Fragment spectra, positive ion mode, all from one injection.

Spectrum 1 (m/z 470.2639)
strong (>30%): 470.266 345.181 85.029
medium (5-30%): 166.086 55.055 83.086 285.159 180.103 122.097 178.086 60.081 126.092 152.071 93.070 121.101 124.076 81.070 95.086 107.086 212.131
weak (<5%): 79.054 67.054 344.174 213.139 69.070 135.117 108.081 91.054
Ion formula probably C26H36N3O5+. Another ion of the same compound would help confirm this. Confidence 0.62. Elutes at 6.0 min.
Peaks:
  55.055 C4H7+
  60.081 C3H10N+
  67.054 C5H7+
  69.070 C5H9+
  79.054 C6H7+
  81.070 C6H9+
  83.086 C6H11+
  85.029 C4H5O2+
  91.054 C7H7+
  93.070 C7H9+
  95.086 C7H11+
  107.086 C8H11+
  108.081 C7H10N+
  121.101 C9H13+
  122.097 C8H12N+
  124.076 C7H10NO+
  126.092 C7H12NO+
  135.117 C10H15+
  152.071 C8H10NO2+
  166.086 C9H12NO2+
  178.086 C10H12NO2+
  180.103 C10H14NO2+
  212.131 C14H16N2+•
  213.139 C14H17N2+
  285.159 C17H21N2O2+
  345.181 C19H25N2O4+
  470.266 C26H36N3O5+ precursor

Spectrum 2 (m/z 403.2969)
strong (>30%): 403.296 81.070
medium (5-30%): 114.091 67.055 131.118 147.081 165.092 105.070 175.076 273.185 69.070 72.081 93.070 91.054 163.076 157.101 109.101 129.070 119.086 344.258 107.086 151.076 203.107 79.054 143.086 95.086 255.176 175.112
Ion formula probably C24H39N2O3+. Confidence 0.52. Elutes at 6.5 min.
Peaks:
  67.055 C5H7+
  69.070 C5H9+
  72.081 C4H10N+
  79.054 C6H7+
  81.070 C6H9+
  91.054 C7H7+
  93.070 C7H9+
  95.086 C7H11+
  105.070 C8H9+
  107.086 C8H11+
  109.101 C8H13+
  114.091 C6H12NO+
  119.086 C9H11+
  129.070 C10H9+
  131.118 C6H15N2O+
  143.086 C11H11+
  147.081 C10H11O+
  151.076 C9H11O2+
  157.101 C12H13+
  163.076 C10H11O2+
  165.092 C10H13O2+
  175.076 C11H11O2+
  175.112 C12H15O+
  203.107 C13H15O2+
  255.176 C18H23O+
  273.185 C18H25O2+
  344.258 C22H34NO2+ loss of C2H5NO
  403.296 C24H39N2O3+ precursor

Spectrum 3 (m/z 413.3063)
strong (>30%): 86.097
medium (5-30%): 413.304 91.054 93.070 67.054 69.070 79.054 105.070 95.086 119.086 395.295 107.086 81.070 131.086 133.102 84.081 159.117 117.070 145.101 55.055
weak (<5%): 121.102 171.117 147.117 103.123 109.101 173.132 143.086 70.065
Precursor loses H2O to 395.295. Fragments with one fitting formula: 159.117 C12H15+, 145.101 C11H13+, 133.102 C10H13+, 131.086 C10H11+, 119.086 C9H11+, 117.070 C9H9+, 107.086 C8H11+, 105.070 C8H9+, 95.086 C7H11+, 93.070 C7H9+, 91.054 C7H7+, 86.097 C5H12N+, 84.081 C5H10N+, 81.070 C6H9+, 79.054 C6H7+, 69.070 C5H9+, 67.054 C5H7+, 55.055 C4H7+. Formula: undetermined. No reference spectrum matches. Elutes at 6.6 min.

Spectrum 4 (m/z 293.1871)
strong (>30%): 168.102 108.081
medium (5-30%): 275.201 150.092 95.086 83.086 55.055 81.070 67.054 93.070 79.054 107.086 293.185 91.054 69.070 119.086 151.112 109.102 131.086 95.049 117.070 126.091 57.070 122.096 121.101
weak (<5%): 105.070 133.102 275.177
Ion formula probably C16H25N2O3+. The call may need more than this one scan. Confidence 0.61. Elutes at 5.8 min.
Peaks:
  55.055 C4H7+
  57.070 C4H9+
  67.054 C5H7+
  69.070 C5H9+
  79.054 C6H7+
  81.070 C6H9+
  83.086 C6H11+
  91.054 C7H7+
  93.070 C7H9+
  95.049 C6H7O+
  95.086 C7H11+
  105.070 C8H9+
  107.086 C8H11+
  108.081 C7H10N+
  109.102 C8H13+
  117.070 C9H9+
  119.086 C9H11+
  121.101 C9H13+
  122.096 C8H12N+
  126.091 C7H12NO+
  131.086 C10H11+
  133.102 C10H13+
  150.092 C9H12NO+
  151.112 C10H15O+
  168.102 C9H14NO2+
  275.177 C16H23N2O2+ loss of H2O
  293.185 C16H25N2O3+ precursor

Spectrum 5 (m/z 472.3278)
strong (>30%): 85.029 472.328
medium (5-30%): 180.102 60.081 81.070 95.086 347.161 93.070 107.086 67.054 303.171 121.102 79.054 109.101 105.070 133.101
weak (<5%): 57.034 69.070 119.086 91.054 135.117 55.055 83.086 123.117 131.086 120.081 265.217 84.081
Tentatively the lipid CAR 18:2;O3 (C25H45NO7, [M+H]+). Confidence 0.64. Elutes at 5.5 min.
Peaks:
  57.034 C3H5O+
  60.081 C3H10N+
  67.054 C5H7+
  69.070 C5H9+
  79.054 C6H7+
  81.070 C6H9+
  85.029 C4H5O2+
  93.070 C7H9+
  95.086 C7H11+
  105.070 C8H9+
  107.086 C8H11+
  109.101 C8H13+
  119.086 C9H11+
  121.102 C9H13+
  133.101 C10H13+
  180.102 C10H14NO2+
  472.328 C25H46NO7+ precursor

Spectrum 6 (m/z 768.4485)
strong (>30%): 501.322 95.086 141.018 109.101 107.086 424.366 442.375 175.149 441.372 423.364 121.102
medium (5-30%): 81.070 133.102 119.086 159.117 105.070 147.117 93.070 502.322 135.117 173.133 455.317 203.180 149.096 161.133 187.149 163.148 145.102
Fragments with one fitting formula: 173.133 C13H17+, 163.148 C12H19+, 161.133 C12H17+, 159.117 C12H15+, 147.117 C11H15+, 145.102 C11H13+, 135.117 C10H15+, 133.102 C10H13+, 121.102 C9H13+, 119.086 C9H11+, 109.101 C8H13+, 107.086 C8H11+, 105.070 C8H9+, 95.086 C7H11+, 93.070 C7H9+, 81.070 C6H9+. Formula: undetermined. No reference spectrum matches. Elutes at 6.2 min.

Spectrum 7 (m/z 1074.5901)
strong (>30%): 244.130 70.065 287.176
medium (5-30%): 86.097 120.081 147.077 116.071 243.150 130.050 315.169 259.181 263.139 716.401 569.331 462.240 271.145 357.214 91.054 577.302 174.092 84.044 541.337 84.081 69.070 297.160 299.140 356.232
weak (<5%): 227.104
Ion C54H92NO16S2+, likely [2M+NH4]+ of C27H44O8S; structure open. Class: Steroids and steroid derivatives. Another ion of the same compound would help confirm this. Confidence 0.74. Elutes at 6.4 min.
Peaks:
  69.070 C5H9+
  70.065 C4H8N+
  84.044 C4H6NO+
  84.081 C5H10N+
  86.097 C5H12N+
  91.054 C7H7+
  116.071 C5H10NO2+
  120.081 C8H10N+
  130.050 C5H8NO3+
  174.092 C11H12NO+
  357.214 C15H33O9+
  462.240 C18H40NO10S+

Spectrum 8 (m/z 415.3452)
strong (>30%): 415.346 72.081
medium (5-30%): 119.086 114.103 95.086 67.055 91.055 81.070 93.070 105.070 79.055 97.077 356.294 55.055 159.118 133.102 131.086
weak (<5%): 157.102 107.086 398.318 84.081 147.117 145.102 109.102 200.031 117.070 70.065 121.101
Ion C25H43N4O+, likely [M+H]+ of C25H42N4O; structure open. Confidence 0.88. Elutes at 6.4 min.
Peaks:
  55.055 C4H7+
  67.055 C5H7+
  70.065 C4H8N+
  72.081 C4H10N+
  79.055 C6H7+
  81.070 C6H9+
  84.081 C5H10N+
  91.055 C7H7+
  93.070 C7H9+
  95.086 C7H11+
  97.077 C5H9N2+
  105.070 C8H9+
  107.086 C8H11+
  109.102 C8H13+
  114.103 C5H12N3+
  117.070 C9H9+
  119.086 C9H11+
  121.101 C9H13+
  131.086 C10H11+
  133.102 C10H13+
  145.102 C11H13+
  147.117 C11H15+
  157.102 C12H13+
  159.118 C12H15+
  356.294 C24H38NO+ loss of CH5N3
  398.318 C25H40N3O+ loss of NH3
  415.346 C25H43N4O+ precursor

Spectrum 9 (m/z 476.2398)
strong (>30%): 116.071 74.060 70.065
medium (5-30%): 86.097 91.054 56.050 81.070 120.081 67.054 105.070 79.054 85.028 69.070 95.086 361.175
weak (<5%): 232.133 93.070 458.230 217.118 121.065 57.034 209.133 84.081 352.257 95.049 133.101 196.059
Ion formula probably C24H34N3O7+. Confidence 0.60. Elutes at 5.6 min.
Peaks:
  56.050 C3H6N+
  67.054 C5H7+
  69.070 C5H9+
  70.065 C4H8N+
  74.060 C3H8NO+
  79.054 C6H7+
  81.070 C6H9+
  85.028 C4H5O2+
  86.097 C5H12N+
  91.054 C7H7+
  93.070 C7H9+
  95.086 C7H11+
  105.070 C8H9+
  116.071 C5H10NO2+
  120.081 C8H10N+
  232.133 C14H18NO2+
  361.175 C19H25N2O5+
  458.230 C24H32N3O6+ loss of H2O

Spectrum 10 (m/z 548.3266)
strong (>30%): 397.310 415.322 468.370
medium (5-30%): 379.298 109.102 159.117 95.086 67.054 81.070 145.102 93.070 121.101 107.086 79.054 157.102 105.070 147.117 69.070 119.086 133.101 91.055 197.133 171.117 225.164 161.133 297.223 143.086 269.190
Composition C27H50NO8S+; not identified further. Elutes at 5.8 min.

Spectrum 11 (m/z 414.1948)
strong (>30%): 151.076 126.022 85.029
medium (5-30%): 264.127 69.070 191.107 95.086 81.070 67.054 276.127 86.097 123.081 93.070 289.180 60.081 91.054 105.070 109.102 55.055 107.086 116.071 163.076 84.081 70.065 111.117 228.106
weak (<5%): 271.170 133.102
Ion C20H32NO6S+, likely [M+H]+ of C20H31NO6S; structure open. Confidence 0.90. Elutes at 5.3 min.
Peaks:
  55.055 C4H7+
  60.081 C3H10N+
  67.054 C5H7+
  69.070 C5H9+
  70.065 C4H8N+
  81.070 C6H9+
  84.081 C5H10N+
  85.029 C4H5O2+
  86.097 C5H12N+
  91.054 C7H7+
  93.070 C7H9+
  95.086 C7H11+
  105.070 C8H9+
  107.086 C8H11+
  109.102 C8H13+
  111.117 C8H15+
  116.071 C5H10NO2+
  123.081 C8H11O+
  126.022 C2H8NO3S+
  133.102 C10H13+
  151.076 C9H11O2+
  163.076 C10H11O2+
  191.107 C12H15O2+
  228.106 C11H18NO2S+
  264.127 C11H22NO4S+
  271.170 C18H23O2+
  276.127 C12H22NO4S+
  289.180 C18H25O3+
Structure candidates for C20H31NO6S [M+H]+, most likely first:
  0.19 Cc1c(O)cc2c(c1C)OC(C)(CCCC(C)C(=O)NCCS(=O)(=O)O)CC2 (in silico)
  0.81 not listed

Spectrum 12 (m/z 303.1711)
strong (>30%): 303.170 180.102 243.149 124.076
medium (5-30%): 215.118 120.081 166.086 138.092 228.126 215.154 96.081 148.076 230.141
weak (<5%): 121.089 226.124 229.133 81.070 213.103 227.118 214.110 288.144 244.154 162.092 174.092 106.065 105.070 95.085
Tentatively CCC1=C(C)C(=O)NC1=Cc1[nH]c(C)c(CCC(=O)O)c1C or a related isomer (C17H22N2O3, [M+H]+). Confidence 0.51. Elutes at 5.6 min.
Peaks:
  81.070 C6H9+
  96.081 C6H10N+
  120.081 C8H10N+
  124.076 C7H10NO+
  138.092 C8H12NO+
  148.076 C9H10NO+
  166.086 C9H12NO2+
  180.102 C10H14NO2+
  213.103 C13H13N2O+ loss of C4H10O2
  215.118 C13H15N2O+ loss of C4H8O2
  215.154 C14H19N2+ loss of C3H4O3
  226.124 C15H16NO+ loss of C2H7NO2
  227.118 C14H15N2O+ loss of C3H8O2
  229.133 C14H17N2O+ loss of C3H6O2
  243.149 C15H19N2O+ loss of C2H4O2
  303.170 C17H23N2O3+ precursor
Structure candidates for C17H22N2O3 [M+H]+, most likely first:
  0.36 CCC1=C(C)C(=O)NC1=Cc1[nH]c(C)c(CCC(=O)O)c1C
  0.03 CCC1=C(CC)C(=Cc2[nH]cc(CCC(=O)O)c2C)NC1=O
  0.61 not listed

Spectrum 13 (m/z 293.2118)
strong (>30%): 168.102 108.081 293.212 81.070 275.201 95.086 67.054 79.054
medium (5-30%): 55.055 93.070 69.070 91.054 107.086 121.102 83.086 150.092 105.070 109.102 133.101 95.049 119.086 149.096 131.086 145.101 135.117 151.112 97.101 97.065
Composition C18H29O3+; not identified further. Class: Fatty Acyls. Confidence 1.00. Elutes at 5.3 min.
Peaks:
  55.055 C4H7+
  67.054 C5H7+
  69.070 C5H9+
  79.054 C6H7+
  81.070 C6H9+
  83.086 C6H11+
  91.054 C7H7+
  93.070 C7H9+
  95.049 C6H7O+
  95.086 C7H11+
  97.065 C6H9O+
  97.101 C7H13+
  105.070 C8H9+
  107.086 C8H11+
  109.102 C8H13+
  119.086 C9H11+
  121.102 C9H13+
  131.086 C10H11+
  133.101 C10H13+
  135.117 C10H15+
  145.101 C11H13+
  149.096 C10H13O+
  151.112 C10H15O+
  275.201 C18H27O2+ loss of H2O
  293.212 C18H29O3+ precursor

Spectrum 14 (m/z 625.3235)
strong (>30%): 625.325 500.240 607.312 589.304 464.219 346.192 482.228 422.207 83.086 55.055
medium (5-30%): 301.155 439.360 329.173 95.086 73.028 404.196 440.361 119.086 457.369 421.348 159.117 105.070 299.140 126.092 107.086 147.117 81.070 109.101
Ion formula probably C33H45N4O8+. Confidence 0.69. Elutes at 5.8 min.
Peaks:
  55.055 C4H7+
  73.028 C3H5O2+
  81.070 C6H9+
  83.086 C6H11+
  95.086 C7H11+
  105.070 C8H9+
  107.086 C8H11+
  109.101 C8H13+
  119.086 C9H11+
  126.092 C7H12NO+
  147.117 C11H15+
  159.117 C12H15+
  299.140 C17H19N2O3+
  301.155 C17H21N2O3+
  346.192 C22H24N3O+
  404.196 C24H26N3O3+
  421.348 C30H45O+
  422.207 C24H28N3O4+
  464.219 C26H30N3O5+
  482.228 C26H32N3O6+
  500.240 C26H34N3O7+
  589.304 C33H41N4O6+ loss of 2 H2O
  607.312 C33H43N4O7+ loss of H2O
  625.325 C33H45N4O8+ precursor

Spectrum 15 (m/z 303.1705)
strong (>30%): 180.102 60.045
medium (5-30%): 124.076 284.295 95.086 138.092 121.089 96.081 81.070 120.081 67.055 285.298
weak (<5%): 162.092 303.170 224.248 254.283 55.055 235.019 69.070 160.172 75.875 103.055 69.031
Ion formula probably C17H23N2O3+. Confidence 0.53. Elutes at 6.7 min.
Peaks:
  60.045 C2H6NO+
  67.055 C5H7+
  81.070 C6H9+
  95.086 C7H11+
  96.081 C6H10N+
  120.081 C8H10N+
  124.076 C7H10NO+
  138.092 C8H12NO+
  162.092 C10H12NO+
  180.102 C10H14NO2+
  303.170 C17H23N2O3+ precursor

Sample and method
Source: Mus musculus
Instrument: Q Exactive
Sample: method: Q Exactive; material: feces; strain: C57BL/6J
Data set: Hyperglycemic Gut Antibiotic Resilience
